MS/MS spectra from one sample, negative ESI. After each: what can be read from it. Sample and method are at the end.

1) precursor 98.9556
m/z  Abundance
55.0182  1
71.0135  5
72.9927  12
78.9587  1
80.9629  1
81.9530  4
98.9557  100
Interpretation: No confident formula. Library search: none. Retention time: 1.6 min. CE 40.

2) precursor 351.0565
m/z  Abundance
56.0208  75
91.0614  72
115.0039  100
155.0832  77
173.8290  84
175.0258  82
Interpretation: Best ion formula, uncertain: C12H15O12-. Retention time: 1.6 min. CE 40.

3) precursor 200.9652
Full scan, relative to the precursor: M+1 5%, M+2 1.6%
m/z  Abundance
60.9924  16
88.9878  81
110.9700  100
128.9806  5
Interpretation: Likely inorganic or metal-containing ion. Retention time: 1.6 min. CE 40.

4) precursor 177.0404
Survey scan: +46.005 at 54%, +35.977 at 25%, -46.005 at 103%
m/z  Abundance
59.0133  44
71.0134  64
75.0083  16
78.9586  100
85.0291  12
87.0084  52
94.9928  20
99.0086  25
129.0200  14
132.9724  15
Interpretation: The ion is C6H9O6-. Retention time: 1.6 min. CE 40.
Peak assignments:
- 129.0200 C5H5O4- loss of CH4O2
- 99.0086 C4H3O3- loss of C2H6O3
- 87.0084 C3H3O3- loss of C3H6O3
- 85.0291 C4H5O2- loss of C2H4O4
- 75.0083 C2H3O3-
- 71.0134 C3H3O2-
- 59.0133 C2H3O2-

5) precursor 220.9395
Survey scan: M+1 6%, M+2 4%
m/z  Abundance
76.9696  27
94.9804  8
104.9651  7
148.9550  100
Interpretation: Likely inorganic or metal-containing ion. Retention time: 1.6 min. CE 40.

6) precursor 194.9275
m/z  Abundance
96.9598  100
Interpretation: Likely inorganic or metal-containing ion. A better scan would help confirm this. Retention time: 1.6 min. CE 40.

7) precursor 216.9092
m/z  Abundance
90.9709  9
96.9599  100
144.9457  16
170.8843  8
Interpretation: Likely inorganic or metal-containing ion. The spectrum may be mixed. Retention time: 1.6 min. CE 40.

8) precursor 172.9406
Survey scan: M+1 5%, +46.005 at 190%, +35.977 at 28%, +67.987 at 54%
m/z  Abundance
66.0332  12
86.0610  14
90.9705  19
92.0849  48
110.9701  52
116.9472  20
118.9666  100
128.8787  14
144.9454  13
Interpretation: Likely inorganic or metal-containing ion. Retention time: 1.6 min. CE 40.

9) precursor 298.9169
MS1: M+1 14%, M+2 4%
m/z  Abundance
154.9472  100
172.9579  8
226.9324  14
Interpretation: Likely inorganic or metal-containing ion. Retention time: 1.7 min. CE 40.

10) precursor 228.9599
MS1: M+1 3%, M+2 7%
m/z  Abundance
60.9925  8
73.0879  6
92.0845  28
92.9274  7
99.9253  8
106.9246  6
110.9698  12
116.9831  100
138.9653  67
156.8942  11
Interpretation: Likely inorganic or metal-containing ion. Retention time: 1.7 min. CE 40.

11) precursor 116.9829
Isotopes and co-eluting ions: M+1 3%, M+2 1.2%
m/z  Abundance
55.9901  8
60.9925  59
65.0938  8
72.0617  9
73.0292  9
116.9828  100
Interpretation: C3HO5-; most likely C3H2O5 as [M-H]-. No structure assigned. Likely class: Carboxylic acids and derivatives. Retention time: 1.7 min. CE 40.
Ranked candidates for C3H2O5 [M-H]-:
- Mesoxalic acid, O=C(O)C(=O)C(=O)O (0.32)
- other (0.68)
Peak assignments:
- 116.9828 C3HO5- precursor
- 60.9925 CHO3- loss of C2O2

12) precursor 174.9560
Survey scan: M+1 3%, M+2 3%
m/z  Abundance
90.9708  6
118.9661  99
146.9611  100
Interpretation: Probably not a sample metabolite as such: calcium adduct ion, CaC3H3O6-. Retention time: 1.7 min. CE 40.

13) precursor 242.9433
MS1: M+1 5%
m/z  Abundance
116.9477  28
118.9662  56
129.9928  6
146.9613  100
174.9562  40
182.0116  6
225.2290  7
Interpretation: Likely inorganic or metal-containing ion. Retention time: 1.7 min. CE 40.

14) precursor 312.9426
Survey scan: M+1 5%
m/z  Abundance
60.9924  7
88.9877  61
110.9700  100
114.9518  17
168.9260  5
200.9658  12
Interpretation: Likely inorganic or metal-containing ion. Retention time: 1.7 min. CE 40.

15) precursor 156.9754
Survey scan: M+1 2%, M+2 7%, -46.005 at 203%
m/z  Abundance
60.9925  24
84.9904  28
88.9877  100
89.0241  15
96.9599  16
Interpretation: Probably not a sample metabolite as such: magnesium adduct ion, MgC5H2O3Na-. Retention time: 1.7 min. CE 40.

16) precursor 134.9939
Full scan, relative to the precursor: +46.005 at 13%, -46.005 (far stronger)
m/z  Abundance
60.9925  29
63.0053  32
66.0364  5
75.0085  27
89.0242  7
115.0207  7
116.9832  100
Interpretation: Best ion formula, uncertain: C3H3O6-. Retention time: 1.7 min. CE 40.
Peak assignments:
- 116.9832 C3HO5- loss of H2O
- 60.9925 CHO3- loss of C2H2O3

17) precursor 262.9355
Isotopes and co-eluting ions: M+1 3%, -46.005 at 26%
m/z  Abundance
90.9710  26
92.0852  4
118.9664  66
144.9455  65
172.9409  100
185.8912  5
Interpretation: Likely inorganic or metal-containing ion. Retention time: 1.7 min. CE 40.

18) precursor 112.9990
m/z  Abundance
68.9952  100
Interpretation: The ion is C3HN2O3-. Some main peaks are unassigned, so the spectrum may be mixed. The spectrum may be mixed. Retention time: 1.7 min. CE 40.

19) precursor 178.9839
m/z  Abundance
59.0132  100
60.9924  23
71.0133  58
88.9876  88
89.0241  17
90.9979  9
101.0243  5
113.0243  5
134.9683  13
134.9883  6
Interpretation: Possibly a dimer of the ion at 88.9876. No confident formula. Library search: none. The spectrum may be mixed. Retention time: 1.7 min. CE 40.

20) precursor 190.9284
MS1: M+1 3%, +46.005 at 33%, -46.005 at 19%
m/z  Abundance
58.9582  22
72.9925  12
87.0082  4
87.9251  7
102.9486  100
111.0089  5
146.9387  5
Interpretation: Likely inorganic or metal-containing ion. Retention time: 1.7 min. CE 40.

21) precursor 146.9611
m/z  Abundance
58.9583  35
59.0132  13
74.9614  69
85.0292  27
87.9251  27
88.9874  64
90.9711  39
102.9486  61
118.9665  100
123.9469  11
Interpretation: Likely inorganic or metal-containing ion. The spectrum may be mixed. Retention time: 1.7 min. CE 40.

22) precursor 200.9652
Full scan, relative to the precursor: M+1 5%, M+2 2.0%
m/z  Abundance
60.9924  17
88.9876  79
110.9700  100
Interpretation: Likely inorganic or metal-containing ion. Retention time: 1.8 min. CE 40.

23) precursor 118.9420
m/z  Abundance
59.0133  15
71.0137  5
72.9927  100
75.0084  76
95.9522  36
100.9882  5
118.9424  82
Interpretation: No confident formula. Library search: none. The spectrum may be mixed. Retention time: 1.8 min. CE 40.

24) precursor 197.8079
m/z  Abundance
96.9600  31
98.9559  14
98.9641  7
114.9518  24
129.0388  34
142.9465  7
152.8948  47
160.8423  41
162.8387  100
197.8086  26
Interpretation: Likely inorganic or metal-containing ion. Retention time: 1.8 min. CE 40.

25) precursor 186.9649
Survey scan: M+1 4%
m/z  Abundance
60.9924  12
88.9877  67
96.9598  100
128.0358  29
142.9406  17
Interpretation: Neutral losses: H3PO4 to 88.9877. No confident formula. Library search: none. Retention time: 1.8 min. CE 40.

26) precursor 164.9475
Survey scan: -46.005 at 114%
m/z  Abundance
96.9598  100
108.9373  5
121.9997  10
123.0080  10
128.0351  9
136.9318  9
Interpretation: Likely inorganic or metal-containing ion. Retention time: 1.8 min. CE 40.

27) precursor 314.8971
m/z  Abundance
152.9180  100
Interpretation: Likely inorganic or metal-containing ion. Retention time: 1.8 min. CE 40.

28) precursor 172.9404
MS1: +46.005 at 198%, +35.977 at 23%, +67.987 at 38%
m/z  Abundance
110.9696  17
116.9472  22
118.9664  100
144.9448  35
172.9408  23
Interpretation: Likely inorganic or metal-containing ion. Retention time: 1.8 min. CE 40.

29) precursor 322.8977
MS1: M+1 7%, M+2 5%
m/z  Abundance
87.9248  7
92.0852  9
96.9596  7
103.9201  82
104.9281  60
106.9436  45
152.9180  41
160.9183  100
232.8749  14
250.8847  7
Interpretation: Likely inorganic or metal-containing ion. Retention time: 1.9 min. CE 40.

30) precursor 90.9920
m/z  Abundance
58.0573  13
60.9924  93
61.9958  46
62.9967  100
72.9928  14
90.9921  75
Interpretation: Neutral losses: CO to 62.9967. No confident formula. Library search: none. The spectrum may be mixed. Retention time: 1.9 min. CE 40.

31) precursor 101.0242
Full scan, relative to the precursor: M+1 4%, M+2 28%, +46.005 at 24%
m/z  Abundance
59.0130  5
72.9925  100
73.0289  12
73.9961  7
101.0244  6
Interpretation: Best ion formula, uncertain: C4H5O3-. Retention time: 1.9 min. CE 40.
Peak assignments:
- 101.0244 C4H5O3- precursor
- 73.0289 C3H5O2- loss of CO
- 72.9925 C2HO3- loss of C2H4
- 59.0130 C2H3O2- loss of C2H2O

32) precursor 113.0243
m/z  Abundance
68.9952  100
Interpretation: The ion is C5H5O3-. May be an in-source fragment. Some main peaks are unassigned, so the spectrum may be mixed. The spectrum may be mixed. Retention time: 1.9 min. CE 40.

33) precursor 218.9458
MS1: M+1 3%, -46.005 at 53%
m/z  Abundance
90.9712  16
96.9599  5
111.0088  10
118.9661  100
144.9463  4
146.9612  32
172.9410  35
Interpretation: Likely inorganic or metal-containing ion. Retention time: 1.9 min. CE 40.

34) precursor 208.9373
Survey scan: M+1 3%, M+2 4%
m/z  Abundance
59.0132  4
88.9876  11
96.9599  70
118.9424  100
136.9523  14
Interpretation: Likely inorganic or metal-containing ion. Retention time: 1.9 min. CE 40.

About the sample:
Source: Canis lupus familiaris
Acquired on: Thermo Q Exactive Orbitrap
Material: serum
Sample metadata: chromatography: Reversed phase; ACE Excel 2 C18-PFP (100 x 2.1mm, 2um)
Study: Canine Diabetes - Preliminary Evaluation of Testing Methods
